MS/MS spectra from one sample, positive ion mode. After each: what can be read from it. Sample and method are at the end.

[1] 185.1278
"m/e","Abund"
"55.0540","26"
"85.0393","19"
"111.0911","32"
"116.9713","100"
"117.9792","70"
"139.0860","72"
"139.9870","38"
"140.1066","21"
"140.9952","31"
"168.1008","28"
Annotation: Best ion formula, uncertain: C9H17N2O2+. Much of the strong signal is not assigned to this ion. The spectrum may be mixed. Observed at 2.9 min. Collision energy 35.

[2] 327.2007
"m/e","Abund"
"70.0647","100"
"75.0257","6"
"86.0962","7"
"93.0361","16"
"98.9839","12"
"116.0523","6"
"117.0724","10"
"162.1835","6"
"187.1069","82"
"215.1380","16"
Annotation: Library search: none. No confident formula. The spectrum may be mixed. Observed at 2.9 min. Collision energy 35.

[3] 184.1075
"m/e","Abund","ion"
"70.0647","51","C4H8N+"
"82.0646","31","C5H8N+"
"94.0644","10","C6H8N+ (loss of C2H6N2O2)"
"101.0957","8","C6H13O+ (loss of C2HN3O)"
"114.1270","9",""
"125.0709","10","C6H9N2O+ (loss of C2H5NO)"
"139.0860","100","C7H11N2O+ (loss of CH3NO)"
"139.1224","10",""
"149.0838","8",""
Annotation: Likely formula C8H13N3O2 ([M+H]+, ion C8H14N3O2+). Likely class: Carboxylic acids and derivatives. (p = 0.86). Observed at 2.9 min. Collision energy 35.

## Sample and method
Organism or sample type: Homo sapiens
MS platform: Obitrap ID-X Tribrid
Study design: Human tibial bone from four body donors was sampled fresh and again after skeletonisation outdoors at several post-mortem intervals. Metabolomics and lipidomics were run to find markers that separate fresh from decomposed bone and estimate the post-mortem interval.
Method: HILIC, positive ESI, metabolomics
Clinical group: deceased body donor
Time: 2-10 days (fresh, pre-placement)
Decomposition stage: Fresh
Material: tibial bone
Data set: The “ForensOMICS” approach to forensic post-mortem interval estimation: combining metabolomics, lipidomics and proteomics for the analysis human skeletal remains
